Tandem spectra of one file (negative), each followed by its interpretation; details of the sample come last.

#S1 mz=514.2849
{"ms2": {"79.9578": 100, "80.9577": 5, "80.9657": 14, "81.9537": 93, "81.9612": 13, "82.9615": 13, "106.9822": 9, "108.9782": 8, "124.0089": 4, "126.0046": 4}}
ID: Likely Taurocholic acid, CC(CCC(=O)NCCS(=O)(=O)O)C1CCC2C3C(O)CC4CC(O)CCC4(C)C3CC(O)C12C or a close isomer (C26H45NO7S, [M-H]-). Some main peaks are unassigned, so the spectrum may be mixed. Retention time: 5.8 min. Energy setting: 53.

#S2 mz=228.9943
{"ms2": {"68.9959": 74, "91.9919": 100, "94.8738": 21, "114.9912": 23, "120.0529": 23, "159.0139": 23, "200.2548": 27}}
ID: Ion formula C4H3F6O4-; adduct and structure open. Class: Organooxygen compounds. A better scan would help confirm this. Estimated probability 0.97. Retention time: 5.8 min. Energy setting: 53.
Fragment ions: 68.9959 CF3- (C3H3F3O4 lost)

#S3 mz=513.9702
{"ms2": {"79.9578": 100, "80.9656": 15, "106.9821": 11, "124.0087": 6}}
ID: Reads as inorganic or metal-containing ion. Estimated probability 0.80. The spectrum may be mixed. Retention time: 5.9 min. Energy setting: 53.

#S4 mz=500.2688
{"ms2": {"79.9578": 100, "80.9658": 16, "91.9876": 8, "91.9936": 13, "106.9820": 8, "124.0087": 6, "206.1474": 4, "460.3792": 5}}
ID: Likely CC(CC(=O)NCCS(=O)(=O)O)C1CCC2C3C(O)CC4CC(O)CCC4(C)C3CC(O)C12C or a close isomer (C25H43NO7S, [M-H]-). Class: Steroids and steroid derivatives. Estimated probability 0.83. Retention time: 5.9 min. Energy setting: 53.
Fragment ions: 80.9658 HO3S-
Ranked candidates for C25H43NO7S [M-H]-: 0.16 CC(CC(=O)NCCS(=O)(=O)O)C1CCC2C3C(O)CC4CC(O)CCC4(C)C3CC(O)C12C | 0.04 CC(CC(=O)NCCS(=O)(=O)O)C1CCC2C3C(O)C(O)C4CC(O)CCC4(C)C3CCC12C (in silico) | 0.03 CC12CCC(O)CC1CC(O)C1C2CC(O)C2(C)C(CCCC(=O)NCCS(=O)(=O)O)CCC12 | 0.77 something else

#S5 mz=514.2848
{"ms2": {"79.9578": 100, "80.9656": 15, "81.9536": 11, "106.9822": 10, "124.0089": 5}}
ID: Likely Taurocholic acid, CC(CCC(=O)NCCS(=O)(=O)O)C1CCC2C3C(O)CC4CC(O)CCC4(C)C3CC(O)C12C or a close isomer (C26H45NO7S, [M-H]-). Estimated probability 0.74. Retention time: 6.0 min. Energy setting: 53.
Fragment ions: 80.9656 HO3S-
Ranked candidates for C26H45NO7S [M-H]-: 0.07 taurohyocholic acid, CC(CCC(=O)NCCS(=O)(=O)O)C1CCC2C3C(O)C(O)C4CC(O)CCC4(C)C3CCC12C | 0.06 Taurocholic acid, CC(CCC(=O)NCCS(=O)(=O)O)C1CCC2C3C(O)CC4CC(O)CCC4(C)C3CC(O)C12C | 0.04 CC(CCC(=O)NCCS(=O)(=O)O)C1CCC2C3(O)CCC4CC(O)CCC4(C)C3CC(O)C12C | 0.83 something else

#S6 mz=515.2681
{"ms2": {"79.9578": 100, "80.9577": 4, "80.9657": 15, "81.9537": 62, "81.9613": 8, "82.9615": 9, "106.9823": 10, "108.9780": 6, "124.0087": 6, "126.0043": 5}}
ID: Best ion formula, uncertain: C26H43O8S-. Estimated probability 0.79. The spectrum may be mixed. Retention time: 6.0 min. Energy setting: 53.
Fragment ions: 80.9657 HO3S- | 108.9780 CHO6-
Ranked candidates for C26H44O8S [M-H]-: 0.22 CC(CCC(=O)OCCS(=O)(=O)O)C1CCC2C3C(O)CC4CC(O)CCC4(C)C3CC(O)C12C | 0.03 CC(CCC(=O)OCCS(=O)(=O)O)C1CCC2C3C(O)C(O)C4CC(O)CCC4(C)C3CCC12C (in silico) | 0.75 something else

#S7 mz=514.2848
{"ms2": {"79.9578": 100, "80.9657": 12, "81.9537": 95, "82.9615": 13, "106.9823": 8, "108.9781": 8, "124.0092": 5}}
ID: Likely Taurocholic acid, CC(CCC(=O)NCCS(=O)(=O)O)C1CCC2C3C(O)CC4CC(O)CCC4(C)C3CC(O)C12C or a close isomer (C26H45NO7S, [M-H]-). Estimated probability 0.76. Retention time: 6.1 min. Energy setting: 53.
Fragment ions: 80.9657 HO3S- | 108.9781 CHO6-
Ranked candidates for C26H45NO7S [M-H]-: 0.07 taurohyocholic acid, CC(CCC(=O)NCCS(=O)(=O)O)C1CCC2C3C(O)C(O)C4CC(O)CCC4(C)C3CCC12C | 0.06 Taurocholic acid, CC(CCC(=O)NCCS(=O)(=O)O)C1CCC2C3C(O)CC4CC(O)CCC4(C)C3CC(O)C12C | 0.04 CC(CCC(=O)NCCS(=O)(=O)O)C1CCC2C3(O)CCC4CC(O)CCC4(C)C3CC(O)C12C | 0.83 something else

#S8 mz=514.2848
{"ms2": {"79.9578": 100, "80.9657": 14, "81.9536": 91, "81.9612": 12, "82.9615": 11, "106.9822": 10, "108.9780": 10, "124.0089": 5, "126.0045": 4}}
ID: Likely Taurocholic acid, CC(CCC(=O)NCCS(=O)(=O)O)C1CCC2C3C(O)CC4CC(O)CCC4(C)C3CC(O)C12C or a close isomer (C26H45NO7S, [M-H]-). Estimated probability 0.76. Retention time: 6.1 min. Energy setting: 53.
Fragment ions: 80.9657 HO3S- | 108.9780 CHO6- | 126.0045 CH4NO6-
Ranked candidates for C26H45NO7S [M-H]-: 0.07 taurohyocholic acid, CC(CCC(=O)NCCS(=O)(=O)O)C1CCC2C3C(O)C(O)C4CC(O)CCC4(C)C3CCC12C | 0.06 Taurocholic acid, CC(CCC(=O)NCCS(=O)(=O)O)C1CCC2C3C(O)CC4CC(O)CCC4(C)C3CC(O)C12C | 0.04 CC(CCC(=O)NCCS(=O)(=O)O)C1CCC2C3(O)CCC4CC(O)CCC4(C)C3CC(O)C12C | 0.83 something else

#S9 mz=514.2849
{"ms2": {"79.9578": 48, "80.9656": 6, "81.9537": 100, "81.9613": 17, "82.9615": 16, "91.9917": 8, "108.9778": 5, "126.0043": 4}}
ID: Best ion formula, uncertain: C26H44NO7S-. Some main peaks are unassigned, so the spectrum may be mixed. Retention time: 6.2 min. Energy setting: 53.

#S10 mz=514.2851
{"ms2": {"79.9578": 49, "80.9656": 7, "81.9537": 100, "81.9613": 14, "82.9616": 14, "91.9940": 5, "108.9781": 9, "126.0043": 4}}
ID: Best ion formula, uncertain: C26H44NO7S-. Some main peaks are unassigned, so the spectrum may be mixed. Retention time: 6.2 min. Energy setting: 53.

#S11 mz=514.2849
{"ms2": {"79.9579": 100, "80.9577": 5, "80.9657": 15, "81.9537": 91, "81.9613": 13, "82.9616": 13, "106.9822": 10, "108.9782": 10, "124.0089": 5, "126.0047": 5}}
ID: Likely Taurocholic acid, CC(CCC(=O)NCCS(=O)(=O)O)C1CCC2C3C(O)CC4CC(O)CCC4(C)C3CC(O)C12C or a close isomer (C26H45NO7S, [M-H]-). Estimated probability 0.76. Retention time: 6.3 min. Energy setting: 53.
Fragment ions: 80.9657 HO3S- | 108.9782 CHO6- | 126.0047 CH4NO6-
Ranked candidates for C26H45NO7S [M-H]-: 0.07 taurohyocholic acid, CC(CCC(=O)NCCS(=O)(=O)O)C1CCC2C3C(O)C(O)C4CC(O)CCC4(C)C3CCC12C | 0.06 Taurocholic acid, CC(CCC(=O)NCCS(=O)(=O)O)C1CCC2C3C(O)CC4CC(O)CCC4(C)C3CC(O)C12C | 0.04 CC(CCC(=O)NCCS(=O)(=O)O)C1CCC2C3(O)CCC4CC(O)CCC4(C)C3CC(O)C12C | 0.83 something else

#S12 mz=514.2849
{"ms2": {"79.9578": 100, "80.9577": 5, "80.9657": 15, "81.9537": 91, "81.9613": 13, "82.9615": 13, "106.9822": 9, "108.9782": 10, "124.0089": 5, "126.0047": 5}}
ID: Likely Taurocholic acid, CC(CCC(=O)NCCS(=O)(=O)O)C1CCC2C3C(O)CC4CC(O)CCC4(C)C3CC(O)C12C or a close isomer (C26H45NO7S, [M-H]-). Some main peaks are unassigned, so the spectrum may be mixed. Retention time: 6.5 min. Energy setting: 53.

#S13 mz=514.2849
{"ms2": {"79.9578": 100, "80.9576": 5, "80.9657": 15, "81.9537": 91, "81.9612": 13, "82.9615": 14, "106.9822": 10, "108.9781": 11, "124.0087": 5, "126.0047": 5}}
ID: Likely Taurocholic acid, CC(CCC(=O)NCCS(=O)(=O)O)C1CCC2C3C(O)CC4CC(O)CCC4(C)C3CC(O)C12C or a close isomer (C26H45NO7S, [M-H]-). Class: Steroids and steroid derivatives. Estimated probability 0.76. Retention time: 6.5 min. Energy setting: 53.
Fragment ions: 80.9657 HO3S- | 108.9781 CHO6- | 126.0047 CH4NO6-
Ranked candidates for C26H45NO7S [M-H]-: 0.07 taurohyocholic acid, CC(CCC(=O)NCCS(=O)(=O)O)C1CCC2C3C(O)C(O)C4CC(O)CCC4(C)C3CCC12C | 0.06 Taurocholic acid, CC(CCC(=O)NCCS(=O)(=O)O)C1CCC2C3C(O)CC4CC(O)CCC4(C)C3CC(O)C12C | 0.04 CC(CCC(=O)NCCS(=O)(=O)O)C1CCC2C3(O)CCC4CC(O)CCC4(C)C3CC(O)C12C | 0.83 something else

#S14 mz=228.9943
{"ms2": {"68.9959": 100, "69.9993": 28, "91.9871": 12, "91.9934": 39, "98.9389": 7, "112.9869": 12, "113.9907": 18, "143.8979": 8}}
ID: Ion formula C4H3F6O4-; adduct and structure open. A better scan would help confirm this. Retention time: 6.5 min. Energy setting: 53.

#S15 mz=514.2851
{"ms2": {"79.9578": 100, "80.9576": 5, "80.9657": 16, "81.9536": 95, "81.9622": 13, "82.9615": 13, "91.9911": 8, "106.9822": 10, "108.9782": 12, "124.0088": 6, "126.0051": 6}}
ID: Likely Taurocholic acid, CC(CCC(=O)NCCS(=O)(=O)O)C1CCC2C3C(O)CC4CC(O)CCC4(C)C3CC(O)C12C or a close isomer (C26H45NO7S, [M-H]-). Estimated probability 0.76. Retention time: 6.6 min. Energy setting: 53.
Fragment ions: 80.9657 HO3S- | 108.9782 CHO6- | 126.0051 CH4NO6-
Ranked candidates for C26H45NO7S [M-H]-: 0.07 taurohyocholic acid, CC(CCC(=O)NCCS(=O)(=O)O)C1CCC2C3C(O)C(O)C4CC(O)CCC4(C)C3CCC12C | 0.06 Taurocholic acid, CC(CCC(=O)NCCS(=O)(=O)O)C1CCC2C3C(O)CC4CC(O)CCC4(C)C3CC(O)C12C | 0.04 CC(CCC(=O)NCCS(=O)(=O)O)C1CCC2C3(O)CCC4CC(O)CCC4(C)C3CC(O)C12C | 0.83 something else

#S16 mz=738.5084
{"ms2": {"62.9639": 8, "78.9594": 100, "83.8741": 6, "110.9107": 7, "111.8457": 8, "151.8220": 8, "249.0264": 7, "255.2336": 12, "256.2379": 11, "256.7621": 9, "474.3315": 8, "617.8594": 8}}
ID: Best ion formula, uncertain: C41H73NO8P-. Estimated probability 0.65. Retention time: 6.6 min. Energy setting: 53.
Fragment ions: 78.9594 O3P- | 255.2336 C16H31O2-

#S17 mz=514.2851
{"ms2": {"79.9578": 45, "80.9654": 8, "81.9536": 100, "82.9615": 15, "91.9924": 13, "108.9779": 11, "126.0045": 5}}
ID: Best ion formula, uncertain: C26H44NO7S-. Some main peaks are unassigned, so the spectrum may be mixed. Retention time: 6.6 min. Energy setting: 53.

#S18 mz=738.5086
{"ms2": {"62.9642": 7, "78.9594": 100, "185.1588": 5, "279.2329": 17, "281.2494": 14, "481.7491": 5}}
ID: Best ion formula, uncertain: C41H73NO8P-. A better scan would help confirm this. Estimated probability 0.81. Retention time: 6.7 min. Energy setting: 53.
Fragment ions: 78.9594 O3P- | 279.2329 C18H31O2- | 281.2494 C18H33O2-

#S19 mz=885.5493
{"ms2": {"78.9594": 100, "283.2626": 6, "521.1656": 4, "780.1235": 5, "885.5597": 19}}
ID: Best ion formula, uncertain: C47H82O13P-. Estimated probability 0.55. Retention time: 6.8 min. Energy setting: 53.
Fragment ions: 78.9594 O3P- | 885.5597 C47H82O13P- (precursor)

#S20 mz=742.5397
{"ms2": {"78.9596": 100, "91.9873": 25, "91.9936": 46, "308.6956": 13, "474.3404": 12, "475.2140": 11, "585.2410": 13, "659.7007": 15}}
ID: Best ion formula, uncertain: C41H77NO8P-. A better scan would help confirm this. Some main peaks are unassigned, so the spectrum may be mixed. Retention time: 6.8 min. Energy setting: 53.

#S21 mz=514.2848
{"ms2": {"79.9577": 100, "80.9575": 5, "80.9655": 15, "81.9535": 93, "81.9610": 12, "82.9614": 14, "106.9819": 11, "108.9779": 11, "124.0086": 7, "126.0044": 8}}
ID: Likely Taurocholic acid, CC(CCC(=O)NCCS(=O)(=O)O)C1CCC2C3C(O)CC4CC(O)CCC4(C)C3CC(O)C12C or a close isomer (C26H45NO7S, [M-H]-). Estimated probability 0.76. Retention time: 6.9 min. Energy setting: 53.
Fragment ions: 80.9655 HO3S- | 106.9819 C2H3O3S- | 108.9779 CHO6- | 126.0044 CH4NO6-
Ranked candidates for C26H45NO7S [M-H]-: 0.07 taurohyocholic acid, CC(CCC(=O)NCCS(=O)(=O)O)C1CCC2C3C(O)C(O)C4CC(O)CCC4(C)C3CCC12C | 0.06 Taurocholic acid, CC(CCC(=O)NCCS(=O)(=O)O)C1CCC2C3C(O)CC4CC(O)CCC4(C)C3CC(O)C12C | 0.04 CC(CCC(=O)NCCS(=O)(=O)O)C1CCC2C3(O)CCC4CC(O)CCC4(C)C3CC(O)C12C | 0.83 something else

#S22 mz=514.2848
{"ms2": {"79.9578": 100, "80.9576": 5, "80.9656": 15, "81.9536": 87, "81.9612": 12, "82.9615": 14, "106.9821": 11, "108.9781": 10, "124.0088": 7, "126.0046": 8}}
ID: Likely Taurocholic acid, CC(CCC(=O)NCCS(=O)(=O)O)C1CCC2C3C(O)CC4CC(O)CCC4(C)C3CC(O)C12C or a close isomer (C26H45NO7S, [M-H]-). Estimated probability 0.76. Retention time: 6.9 min. Energy setting: 53.
Fragment ions: 80.9656 HO3S- | 108.9781 CHO6- | 126.0046 CH4NO6-
Ranked candidates for C26H45NO7S [M-H]-: 0.07 taurohyocholic acid, CC(CCC(=O)NCCS(=O)(=O)O)C1CCC2C3C(O)C(O)C4CC(O)CCC4(C)C3CCC12C | 0.06 Taurocholic acid, CC(CCC(=O)NCCS(=O)(=O)O)C1CCC2C3C(O)CC4CC(O)CCC4(C)C3CC(O)C12C | 0.04 CC(CCC(=O)NCCS(=O)(=O)O)C1CCC2C3(O)CCC4CC(O)CCC4(C)C3CC(O)C12C | 0.83 something else

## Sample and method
Acquired on: Thermo Q Exactive Orbitrap
Sample metadata: run type: pooled QC; chromatography: HILIC; Merck SeQuant ZIC-HILIC (150 x 2.1 mm, 5 µm); material: Duodenum
Data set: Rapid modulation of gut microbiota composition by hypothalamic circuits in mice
